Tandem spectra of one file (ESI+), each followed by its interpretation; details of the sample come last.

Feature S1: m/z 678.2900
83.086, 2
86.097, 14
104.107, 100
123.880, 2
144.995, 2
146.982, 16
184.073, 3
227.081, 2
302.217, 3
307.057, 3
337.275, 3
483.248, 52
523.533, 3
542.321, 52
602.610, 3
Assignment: Small ions: 104.107 C5H14NO+, 86.097 C5H12N+. Often a marker: 104.107 (choline); isomers are possible. No confident formula. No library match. Retention 16.1 min.

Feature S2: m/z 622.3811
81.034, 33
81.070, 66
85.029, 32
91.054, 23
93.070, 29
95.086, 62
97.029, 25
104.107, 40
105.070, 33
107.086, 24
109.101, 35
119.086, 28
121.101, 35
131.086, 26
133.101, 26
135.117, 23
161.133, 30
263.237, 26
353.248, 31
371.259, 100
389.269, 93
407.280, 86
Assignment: Ion formula C30H56NO12+; adduct and structure open. Retention 16.1 min.
Fragment ions: 81.034 = C5H5O+; 81.070 = C6H9+; 85.029 = C4H5O2+; 91.054 = C7H7+; 93.070 = C7H9+; 95.086 = C7H11+; 97.029 = C5H5O2+; 105.070 = C8H9+; 107.086 = C8H11+; 109.101 = C8H13+; 119.086 = C9H11+; 121.101 = C9H13+; 131.086 = C10H11+; 133.101 = C10H13+; 135.117 = C10H15+; 161.133 = C12H17+; 263.237 = C18H31O+

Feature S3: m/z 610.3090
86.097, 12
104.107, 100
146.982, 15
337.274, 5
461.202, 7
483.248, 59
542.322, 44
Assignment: Small ions: 104.107 C5H14NO+, 86.097 C5H12N+. Often a marker: 104.107 (choline); isomers are possible. No confident formula. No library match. Retention 16.1 min.

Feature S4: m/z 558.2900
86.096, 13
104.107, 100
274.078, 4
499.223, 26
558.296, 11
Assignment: Small ions: 104.107 C5H14NO+, 86.096 C5H12N+. Often a marker: 104.107 (choline); isomers are possible. No confident formula. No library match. Retention 16.1 min.

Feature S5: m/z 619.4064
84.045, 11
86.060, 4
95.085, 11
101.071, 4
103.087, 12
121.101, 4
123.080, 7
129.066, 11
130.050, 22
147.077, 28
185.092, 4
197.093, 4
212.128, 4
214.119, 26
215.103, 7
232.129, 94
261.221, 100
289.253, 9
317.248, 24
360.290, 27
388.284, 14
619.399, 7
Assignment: Small ions: 147.077 C5H11N2O3+, 130.050 C5H8NO3+, 129.066 C5H9N2O2+, 103.087 C4H11N2O+, 95.085 C7H11+, 84.045 C4H6NO+. Tentative formulas, best first: C33H55N4O7+ (score 0.49, explains 100%). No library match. Retention 16.1 min.

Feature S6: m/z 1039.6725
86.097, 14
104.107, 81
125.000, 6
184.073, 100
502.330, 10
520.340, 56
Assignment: Ion formula probably C52H101N2O14P2+. Likely class: Glycerophospholipids. Retention 16.1 min.
Fragment ions: 86.097 = C5H12N+; 104.107 = C5H14NO+; 125.000 = C2H6O4P+; 184.073 = C5H15NO4P+

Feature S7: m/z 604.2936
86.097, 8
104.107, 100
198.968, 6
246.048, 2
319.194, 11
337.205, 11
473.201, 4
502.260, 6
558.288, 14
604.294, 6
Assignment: Mass differences fit CH2O2 to 558.288. Small ions: 104.107 C5H14NO+, 86.097 C5H12N+. Often a marker: 104.107 (choline); isomers are possible. No confident formula. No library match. Retention 16.1 min.

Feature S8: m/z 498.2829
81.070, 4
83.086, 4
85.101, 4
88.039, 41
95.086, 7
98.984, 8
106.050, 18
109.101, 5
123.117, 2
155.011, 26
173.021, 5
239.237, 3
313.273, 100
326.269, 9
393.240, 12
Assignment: Tentatively the lipid LPS 16:0 (C22H44NO9P, [M+H]+). Retention 16.1 min.
Fragment ions: 81.070 = C6H9+; 83.086 = C6H11+; 85.101 = C6H13+; 88.039 = C3H6NO2+; 95.086 = C7H11+; 98.984 = H4O4P+; 106.050 = C3H8NO3+; 109.101 = C8H13+; 155.011 = C3H8O5P+; 173.021 = C3H10O6P+; 313.273 = C19H37O3+; 326.269 = C19H36NO3+; 393.240 = C19H38O6P+

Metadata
Source: Fusarium culmorum
Mass spectrometer: Q-Exactive
Preparation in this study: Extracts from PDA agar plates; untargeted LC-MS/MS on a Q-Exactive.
Treatment: monoculture
Medium: PDA agar
Data set: Fusarium - Serratia Interaction
